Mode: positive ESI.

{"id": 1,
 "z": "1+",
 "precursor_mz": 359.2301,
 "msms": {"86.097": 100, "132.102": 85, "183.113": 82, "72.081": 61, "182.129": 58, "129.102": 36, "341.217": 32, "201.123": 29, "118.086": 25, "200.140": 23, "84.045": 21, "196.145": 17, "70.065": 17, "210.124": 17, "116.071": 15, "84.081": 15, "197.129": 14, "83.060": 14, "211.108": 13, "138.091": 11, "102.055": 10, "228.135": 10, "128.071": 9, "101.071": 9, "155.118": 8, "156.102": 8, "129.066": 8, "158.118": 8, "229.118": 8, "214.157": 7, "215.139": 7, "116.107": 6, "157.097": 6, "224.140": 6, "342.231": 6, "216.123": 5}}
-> Tentatively Gln-Val-Leu, CC(C)CC(NC(=O)C(NC(=O)C(N)CCC(N)=O)C(C)C)C(=O)O or a related isomer (C16H30N4O5, [M+H]+). Eluted at 1.6 min.
Peaks: 70.065 = C4H8N+; 72.081 = C4H10N+; 83.060 = C4H7N2+; 84.045 = C4H6NO+; 84.081 = C5H10N+; 86.097 = C5H12N+; 101.071 = C4H9N2O+; 102.055 = C4H8NO2+; 116.071 = C5H10NO2+; 116.107 = C6H14NO+; 118.086 = C5H12NO2+; 128.071 = C6H10NO2+; 129.066 = C5H9N2O2+; 129.102 = C6H13N2O+; 132.102 = C6H14NO2+; 138.091 = C8H12NO+; 155.118 = C8H15N2O+; 156.102 = C8H14NO2+; 157.097 = C7H13N2O2+; 158.118 = C8H16NO2+; 182.129 = C9H16N3O+; 183.113 = C9H15N2O2+; 196.145 = C10H18N3O+; 197.129 = C10H17N2O2+; 200.140 = C9H18N3O2+; 201.123 = C9H17N2O3+; 210.124 = C10H16N3O2+; 211.108 = C10H15N2O3+; 215.139 = C10H19N2O3+; 216.123 = C10H18NO4+; 229.118 = C10H17N2O4+; 341.217 = C16H29N4O4+ loss of H2O
Possible structures for C16H30N4O5 [M+H]+ (probability): Gln-Val-Leu, CC(C)CC(NC(=O)C(NC(=O)C(N)CCC(N)=O)C(C)C)C(=O)O: 0.33; Gln-Val-Ile, CCC(C)C(NC(=O)C(NC(=O)C(N)CCC(N)=O)C(C)C)C(=O)O: 0.12; something else: 0.55

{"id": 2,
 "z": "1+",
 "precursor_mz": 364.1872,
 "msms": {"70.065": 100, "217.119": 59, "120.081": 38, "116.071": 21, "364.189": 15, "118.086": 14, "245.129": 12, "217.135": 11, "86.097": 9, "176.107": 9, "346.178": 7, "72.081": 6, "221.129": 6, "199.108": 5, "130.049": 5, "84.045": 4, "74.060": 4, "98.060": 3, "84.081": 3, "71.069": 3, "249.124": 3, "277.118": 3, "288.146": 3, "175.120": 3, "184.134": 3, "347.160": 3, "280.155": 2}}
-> Best ion formula, uncertain: C18H26N3O5+. Eluted at 1.6 min.
Peaks: 70.065 = C4H8N+; 72.081 = C4H10N+; 84.045 = C4H6NO+; 86.097 = C5H12N+; 116.071 = C5H10NO2+; 118.086 = C5H12NO2+; 120.081 = C8H10N+; 130.049 = C5H8NO3+; 176.107 = C11H14NO+; 199.108 = C9H15N2O3+; 217.119 = C9H17N2O4+; 221.129 = C12H17N2O2+; 245.129 = C14H17N2O2+; 346.178 = C18H24N3O4+ loss of H2O; 364.189 = precursor

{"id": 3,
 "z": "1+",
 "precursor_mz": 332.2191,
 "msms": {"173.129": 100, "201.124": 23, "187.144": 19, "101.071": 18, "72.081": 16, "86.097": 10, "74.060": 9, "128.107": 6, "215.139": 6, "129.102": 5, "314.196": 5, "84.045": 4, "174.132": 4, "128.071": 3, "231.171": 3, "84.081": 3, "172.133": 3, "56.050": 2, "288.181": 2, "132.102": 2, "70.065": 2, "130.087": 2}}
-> Likely formula C15H29N3O5 ([M+H]+, ion C15H30N3O5+). Eluted at 1.6 min.
Peaks: 72.081 = C4H10N+; 74.060 = C3H8NO+; 84.045 = C4H6NO+; 86.097 = C5H12N+; 101.071 = C4H9N2O+; 128.107 = C7H14NO+; 129.102 = C6H13N2O+; 173.129 = C8H17N2O2+; 187.144 = C9H19N2O2+; 201.124 = C9H17N2O3+; 215.139 = C10H19N2O3+
Possible structures for C15H29N3O5 [M+H]+ (probability): Thr-Val-Leu, CC(C)CC(NC(=O)C(NC(=O)C(N)C(C)O)C(C)C)C(=O)O: 0.20; Thr-Val-Ile, CCC(C)C(NC(=O)C(NC(=O)C(N)C(C)O)C(C)C)C(=O)O: 0.14; something else: 0.66

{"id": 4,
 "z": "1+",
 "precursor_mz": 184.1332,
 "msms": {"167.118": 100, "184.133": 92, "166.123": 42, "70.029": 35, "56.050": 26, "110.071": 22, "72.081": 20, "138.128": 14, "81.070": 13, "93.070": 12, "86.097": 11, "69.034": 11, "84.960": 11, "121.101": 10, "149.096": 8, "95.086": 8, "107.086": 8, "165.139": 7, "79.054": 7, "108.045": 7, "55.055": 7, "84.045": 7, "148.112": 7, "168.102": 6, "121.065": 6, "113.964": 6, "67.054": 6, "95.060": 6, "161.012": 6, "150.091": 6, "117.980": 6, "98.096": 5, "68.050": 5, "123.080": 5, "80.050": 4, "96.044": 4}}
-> Likely formula C10H17NO2 ([M+H]+, ion C10H18NO2+). Eluted at 1.6 min.
Peaks: 55.055 = C4H7+; 56.050 = C3H6N+; 67.054 = C5H7+; 68.050 = C4H6N+; 69.034 = C4H5O+; 70.029 = C3H4NO+; 72.081 = C4H10N+; 79.054 = C6H7+; 80.050 = C5H6N+; 81.070 = C6H9+; 84.045 = C4H6NO+; 86.097 = C5H12N+ loss of C5H6O2; 93.070 = C7H9+ loss of C3H9NO2; 95.086 = C7H11+ loss of C3H7NO2; 96.044 = C5H6NO+ loss of C5H12O; 98.096 = C6H12N+ loss of C4H6O2; 107.086 = C8H11+ loss of C2H7NO2; 121.065 = C8H9O+ loss of C2H9NO; 123.080 = C8H11O+ loss of C2H7NO; 138.128 = C9H16N+ loss of CH2O2; 148.112 = C10H14N+ loss of 2 H2O; 149.096 = C10H13O+ loss of H2O + NH3; 150.091 = C9H12NO+ loss of CH6O; 166.123 = C10H16NO+ loss of H2O; 168.102 = C9H14NO2+ loss of CH4; 184.133 = precursor

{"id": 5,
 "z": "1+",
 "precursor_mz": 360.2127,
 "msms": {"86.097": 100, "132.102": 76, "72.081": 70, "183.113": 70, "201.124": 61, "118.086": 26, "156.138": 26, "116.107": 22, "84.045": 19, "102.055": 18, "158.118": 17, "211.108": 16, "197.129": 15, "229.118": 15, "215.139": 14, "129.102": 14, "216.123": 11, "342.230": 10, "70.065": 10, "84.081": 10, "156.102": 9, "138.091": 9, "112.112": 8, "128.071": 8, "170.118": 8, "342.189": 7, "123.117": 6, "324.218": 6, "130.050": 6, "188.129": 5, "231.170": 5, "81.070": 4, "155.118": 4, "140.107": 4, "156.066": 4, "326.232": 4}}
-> Tentatively Glu-Val-Leu, CC(C)CC(NC(=O)C(NC(=O)C(N)CCC(=O)O)C(C)C)C(=O)O or a related isomer (C16H29N3O6, [M+H]+). Class: Polypeptides. Eluted at 1.6 min.
Peaks: 70.065 = C4H8N+; 72.081 = C4H10N+; 81.070 = C6H9+; 84.045 = C4H6NO+; 84.081 = C5H10N+; 86.097 = C5H12N+; 102.055 = C4H8NO2+; 112.112 = C7H14N+; 116.107 = C6H14NO+; 118.086 = C5H12NO2+; 123.117 = C9H15+; 128.071 = C6H10NO2+; 129.102 = C6H13N2O+; 130.050 = C5H8NO3+; 132.102 = C6H14NO2+; 138.091 = C8H12NO+; 140.107 = C8H14NO+; 155.118 = C8H15N2O+; 156.102 = C8H14NO2+; 156.138 = C9H18NO+; 158.118 = C8H16NO2+; 170.118 = C9H16NO2+; 183.113 = C9H15N2O2+; 188.129 = C9H18NO3+; 197.129 = C10H17N2O2+; 201.124 = C9H17N2O3+; 211.108 = C10H15N2O3+; 215.139 = C10H19N2O3+; 216.123 = C10H18NO4+; 229.118 = C10H17N2O4+; 231.170 = C11H23N2O3+
Possible structures for C16H29N3O6 [M+H]+ (probability): Glu-Val-Ile, CCC(C)C(NC(=O)C(NC(=O)C(N)CCC(=O)O)C(C)C)C(=O)O: 0.30; Glu-Val-Leu, CC(C)CC(NC(=O)C(NC(=O)C(N)CCC(=O)O)C(C)C)C(=O)O: 0.10; something else: 0.60

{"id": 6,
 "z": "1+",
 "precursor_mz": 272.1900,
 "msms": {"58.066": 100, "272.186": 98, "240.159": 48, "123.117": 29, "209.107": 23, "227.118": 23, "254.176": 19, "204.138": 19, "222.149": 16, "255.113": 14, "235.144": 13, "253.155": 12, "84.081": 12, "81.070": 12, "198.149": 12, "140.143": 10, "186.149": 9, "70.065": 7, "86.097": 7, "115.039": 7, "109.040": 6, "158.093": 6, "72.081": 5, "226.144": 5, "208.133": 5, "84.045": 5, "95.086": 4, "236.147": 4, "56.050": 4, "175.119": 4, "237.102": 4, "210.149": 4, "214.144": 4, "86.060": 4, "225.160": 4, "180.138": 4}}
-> Low-mass fragments fit 140.143 C9H18N+, 123.117 C9H15+, 86.097 C5H12N+, 84.081 C5H10N+, 81.070 C6H9+, 72.081 C4H10N+, 70.065 C4H8N+, 58.066 C3H8N+. Formula: undetermined. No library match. Eluted at 1.7 min.

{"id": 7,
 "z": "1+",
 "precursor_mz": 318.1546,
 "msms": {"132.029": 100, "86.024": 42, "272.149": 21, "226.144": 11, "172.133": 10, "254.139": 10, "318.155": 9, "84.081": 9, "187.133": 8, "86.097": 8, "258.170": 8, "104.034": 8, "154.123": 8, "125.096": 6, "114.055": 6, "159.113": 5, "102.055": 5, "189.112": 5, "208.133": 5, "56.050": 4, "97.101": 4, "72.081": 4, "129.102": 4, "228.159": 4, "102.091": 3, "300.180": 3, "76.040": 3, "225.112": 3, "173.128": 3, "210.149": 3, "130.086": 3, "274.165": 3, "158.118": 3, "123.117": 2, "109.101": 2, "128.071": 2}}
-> Likely formula C14H23NO7 ([M+H]+, ion C14H24NO7+). Class: Carboxylic acids and derivatives. Eluted at 1.7 min.
Peaks: 56.050 = C3H6N+; 72.081 = C4H10N+; 84.081 = C5H10N+; 86.024 = C3H4NO2+; 86.097 = C5H12N+; 97.101 = C7H13+; 102.055 = C4H8NO2+; 104.034 = C3H6NO3+; 114.055 = C5H8NO2+; 125.096 = C8H13O+; 132.029 = C4H6NO4+; 154.123 = C9H16NO+; 172.133 = C9H18NO2+; 187.133 = C10H19O3+; 189.112 = C9H17O4+; 208.133 = C12H18NO2+; 226.144 = C12H20NO3+ loss of C2H4O4; 254.139 = C13H20NO4+ loss of CH2O2 + H2O; 272.149 = C13H22NO5+ loss of CH2O2; 318.155 = precursor

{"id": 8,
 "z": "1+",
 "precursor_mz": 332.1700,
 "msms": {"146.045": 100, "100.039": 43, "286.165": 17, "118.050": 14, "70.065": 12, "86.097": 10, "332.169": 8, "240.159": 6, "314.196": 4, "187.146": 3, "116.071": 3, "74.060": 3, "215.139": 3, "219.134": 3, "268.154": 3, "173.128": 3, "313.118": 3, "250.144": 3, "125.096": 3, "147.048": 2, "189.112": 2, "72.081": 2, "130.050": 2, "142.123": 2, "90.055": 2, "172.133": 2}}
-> Likely formula C15H25NO7 ([M+H]+, ion C15H26NO7+). Eluted at 1.7 min.
Peaks: 70.065 = C4H8N+; 86.097 = C5H12N+; 100.039 = C4H6NO2+; 118.050 = C4H8NO3+; 146.045 = C5H8NO4+; 240.159 = C13H22NO3+ loss of C2H4O4; 286.165 = C14H24NO5+ loss of CH2O2; 332.169 = precursor

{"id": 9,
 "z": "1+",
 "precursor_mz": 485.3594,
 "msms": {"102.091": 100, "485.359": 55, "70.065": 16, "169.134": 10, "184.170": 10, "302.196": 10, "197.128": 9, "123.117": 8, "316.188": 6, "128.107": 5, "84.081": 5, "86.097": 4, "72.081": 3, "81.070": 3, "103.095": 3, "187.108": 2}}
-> Tentatively CC1(C)CC(OC(=O)CCC(=O)OC2CC(C)(C)N(CCO)C(C)(C)C2)CC(C)(C)N1CCO (C26H48N2O6, [M+H]+). Eluted at 1.7 min.
Peaks: 70.065 = C4H8N+; 84.081 = C5H10N+; 102.091 = C5H12NO+; 123.117 = C9H15+; 128.107 = C7H14NO+; 169.134 = C9H17N2O+; 184.170 = C11H22NO+; 197.128 = C10H17N2O2+; 302.196 = C15H28NO5+; 485.359 = precursor
Possible structures for C26H48N2O6 [M+H]+ (probability): CC1(C)CC(OC(=O)CCC(=O)OC2CC(C)(C)N(CCO)C(C)(C)C2)CC(C)(C)N1CCO: 0.70; CCON1C(C)(C)CC(OC(=O)CCC(=O)OC2CC(C)(C)N(OCC)C(C)(C)C2)CC1(C)C: 0.04; something else: 0.26

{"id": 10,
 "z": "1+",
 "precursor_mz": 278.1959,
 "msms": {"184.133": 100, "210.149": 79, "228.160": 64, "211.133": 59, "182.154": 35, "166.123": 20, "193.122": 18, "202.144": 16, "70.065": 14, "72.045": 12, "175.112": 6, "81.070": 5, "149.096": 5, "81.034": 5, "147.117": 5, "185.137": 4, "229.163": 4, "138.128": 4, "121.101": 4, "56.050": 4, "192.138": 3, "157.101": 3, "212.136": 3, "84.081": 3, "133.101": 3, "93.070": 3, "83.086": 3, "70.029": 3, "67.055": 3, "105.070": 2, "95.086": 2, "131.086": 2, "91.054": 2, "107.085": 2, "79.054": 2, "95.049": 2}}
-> Likely formula C13H27NO5 ([M+H]+, ion C13H28NO5+). Eluted at 1.7 min.
Peaks: 70.065 = C4H8N+; 72.045 = C3H6NO+; 81.034 = C5H5O+; 81.070 = C6H9+; 138.128 = C9H16N+; 147.117 = C11H15+; 149.096 = C10H13O+; 166.123 = C10H16NO+; 175.112 = C12H15O+; 182.154 = C11H20NO+ loss of C2H8O4; 184.133 = C10H18NO2+ loss of C3H10O3; 193.122 = C12H17O2+ loss of CH11NO3; 202.144 = C10H20NO3+ loss of C3H8O2; 210.149 = C12H20NO2+ loss of CH8O3; 211.133 = C12H19O3+ loss of CH9NO2; 228.160 = C12H22NO3+ loss of CH6O2

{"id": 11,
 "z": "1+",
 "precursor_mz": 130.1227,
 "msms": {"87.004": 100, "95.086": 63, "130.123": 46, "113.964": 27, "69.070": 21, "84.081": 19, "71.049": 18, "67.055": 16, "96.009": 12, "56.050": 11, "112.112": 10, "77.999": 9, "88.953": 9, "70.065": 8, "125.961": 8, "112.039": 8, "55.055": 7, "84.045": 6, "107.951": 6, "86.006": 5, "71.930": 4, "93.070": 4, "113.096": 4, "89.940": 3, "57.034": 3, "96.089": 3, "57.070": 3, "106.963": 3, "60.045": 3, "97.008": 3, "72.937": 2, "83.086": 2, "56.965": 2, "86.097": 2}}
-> Likely formula C7H15NO ([M+H]+, ion C7H16NO+). Eluted at 1.7 min.
Peaks: 55.055 = C4H7+ loss of C3H9NO; 56.050 = C3H6N+ loss of C4H10O; 67.055 = C5H7+ loss of C2H9NO; 69.070 = C5H9+ loss of C2H7NO; 70.065 = C4H8N+ loss of C3H8O; 71.049 = C4H7O+ loss of C3H9N; 84.081 = C5H10N+ loss of C2H6O; 95.086 = C7H11+ loss of H2O + NH3; 112.112 = C7H14N+ loss of H2O; 113.096 = C7H13O+ loss of NH3; 130.123 = precursor

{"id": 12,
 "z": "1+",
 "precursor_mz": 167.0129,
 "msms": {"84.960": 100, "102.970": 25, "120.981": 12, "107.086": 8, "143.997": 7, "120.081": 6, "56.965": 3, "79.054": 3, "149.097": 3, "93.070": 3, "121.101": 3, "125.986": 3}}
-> Reads as inorganic or metal-containing ion. Eluted at 1.7 min.

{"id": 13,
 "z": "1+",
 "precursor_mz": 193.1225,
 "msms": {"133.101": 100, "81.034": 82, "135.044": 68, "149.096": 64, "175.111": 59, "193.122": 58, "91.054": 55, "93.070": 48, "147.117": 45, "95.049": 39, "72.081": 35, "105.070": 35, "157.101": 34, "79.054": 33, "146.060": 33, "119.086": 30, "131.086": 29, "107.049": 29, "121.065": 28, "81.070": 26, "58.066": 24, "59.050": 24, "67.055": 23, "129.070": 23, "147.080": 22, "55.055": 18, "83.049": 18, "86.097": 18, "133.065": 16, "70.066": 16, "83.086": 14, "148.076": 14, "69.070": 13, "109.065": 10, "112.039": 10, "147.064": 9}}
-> Precursor loses H2O to 175.111, 2 H2O to 157.101, CH2O2 to 147.117, C2H4O2 to 133.101. Low-mass fragments fit 149.096 C10H13O+, 147.117 C11H15+, 133.101 C10H13+, 131.086 C10H11+, 119.086 C9H11+, 107.049 C7H7O+, 105.070 C8H9+, 93.070 C7H9+, 91.054 C7H7+, 86.097 C5H12N+, 83.086 C6H11+, 83.049 C5H7O+, 81.070 C6H9+, 81.034 C5H5O+, 79.054 C6H7+, 72.081 C4H10N+, 70.066 C4H8N+, 69.070 C5H9+, 67.055 C5H7+, 59.050 C3H7O+, 58.066 C3H8N+, 55.055 C4H7+. Commonly read as 91.054 (benzyl or tropylium), 86.097 (leucine or isoleucine immonium), 70.066 (proline immonium), though other structures fit. Formula: undetermined. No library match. Eluted at 1.7 min.

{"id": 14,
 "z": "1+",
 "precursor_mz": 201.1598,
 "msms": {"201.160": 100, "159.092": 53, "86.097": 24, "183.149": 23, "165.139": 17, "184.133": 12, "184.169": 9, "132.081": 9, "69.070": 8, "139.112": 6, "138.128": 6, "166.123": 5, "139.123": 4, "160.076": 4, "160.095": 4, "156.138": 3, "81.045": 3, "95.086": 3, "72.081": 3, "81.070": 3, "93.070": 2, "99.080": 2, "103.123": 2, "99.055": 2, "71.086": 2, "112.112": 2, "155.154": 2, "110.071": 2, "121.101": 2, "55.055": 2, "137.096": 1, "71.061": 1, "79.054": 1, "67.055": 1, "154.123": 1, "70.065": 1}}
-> Best ion formula, uncertain: C10H21N2O2+. Eluted at 1.8 min.
Peaks: 69.070 = C5H9+; 71.086 = C5H11+; 72.081 = C4H10N+; 81.045 = C4H5N2+; 81.070 = C6H9+; 86.097 = C5H12N+; 93.070 = C7H9+; 95.086 = C7H11+; 99.055 = C4H7N2O+; 99.080 = C6H11O+; 103.123 = C5H15N2+ loss of C5H6O2; 112.112 = C7H14N+ loss of C3H7NO2; 138.128 = C9H16N+ loss of CH5NO2; 139.112 = C9H15O+ loss of CH6N2O; 139.123 = C8H15N2+ loss of C2H6O2; 156.138 = C9H18NO+ loss of CH3NO; 165.139 = C10H17N2+ loss of 2 H2O; 166.123 = C10H16NO+ loss of H2O + NH3; 183.149 = C10H19N2O+ loss of H2O; 184.133 = C10H18NO2+ loss of NH3; 201.160 = precursor

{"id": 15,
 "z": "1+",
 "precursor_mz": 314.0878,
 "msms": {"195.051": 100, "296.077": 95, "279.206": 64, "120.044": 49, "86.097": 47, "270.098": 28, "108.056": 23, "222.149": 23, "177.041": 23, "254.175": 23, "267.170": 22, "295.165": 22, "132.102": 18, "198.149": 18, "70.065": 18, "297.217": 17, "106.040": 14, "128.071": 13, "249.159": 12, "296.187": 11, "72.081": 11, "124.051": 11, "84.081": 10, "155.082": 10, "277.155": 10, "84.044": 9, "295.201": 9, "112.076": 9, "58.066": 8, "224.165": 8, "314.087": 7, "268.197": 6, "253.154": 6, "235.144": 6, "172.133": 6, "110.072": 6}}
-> Likely formula C14H11N5O4 ([M+H]+, ion C14H12N5O4+). Eluted at 1.8 min.
Peaks: 84.044 = C4H6NO+; 106.040 = C5H4N3+; 108.056 = C5H6N3+; 120.044 = C7H6NO+; 124.051 = C5H6N3O+; 177.041 = C7H5N4O2+; 195.051 = C7H7N4O3+; 270.098 = C13H12N5O2+ loss of CO2; 296.077 = C14H10N5O3+ loss of H2O; 314.087 = precursor

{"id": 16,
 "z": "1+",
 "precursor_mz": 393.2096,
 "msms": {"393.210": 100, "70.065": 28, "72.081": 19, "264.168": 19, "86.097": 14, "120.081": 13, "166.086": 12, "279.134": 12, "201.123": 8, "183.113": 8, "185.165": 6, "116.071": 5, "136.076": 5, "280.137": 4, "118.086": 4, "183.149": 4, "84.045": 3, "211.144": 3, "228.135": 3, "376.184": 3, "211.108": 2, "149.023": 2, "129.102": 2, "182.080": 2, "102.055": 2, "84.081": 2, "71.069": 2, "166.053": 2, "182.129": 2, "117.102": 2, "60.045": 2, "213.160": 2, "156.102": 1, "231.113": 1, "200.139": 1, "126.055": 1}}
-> Precursor loses C5H7NO3 to 264.168. Low-mass fragments fit 129.102 C6H13N2O+, 120.081 C8H10N+, 118.086 C5H12NO2+, 117.102 C5H13N2O+, 116.071 C5H10NO2+, 102.055 C4H8NO2+, 86.097 C5H12N+, 84.081 C5H10N+, 84.045 C4H6NO+, 72.081 C4H10N+, 70.065 C4H8N+, 60.045 C2H6NO+. Commonly read as 120.081 (phenylalanine immonium), 86.097 (leucine or isoleucine immonium), 70.065 (proline immonium), though other structures fit. Ranked ion formulas (unconfirmed): C14H29N6O7+, score 0.28. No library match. Eluted at 1.8 min.

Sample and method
Source given for the study: environmental samples
MS platform: Q Exactive
Preparation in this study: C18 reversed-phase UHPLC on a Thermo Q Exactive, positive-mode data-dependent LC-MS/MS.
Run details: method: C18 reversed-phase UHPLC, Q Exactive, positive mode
Project: EMP 500 Metabolomics
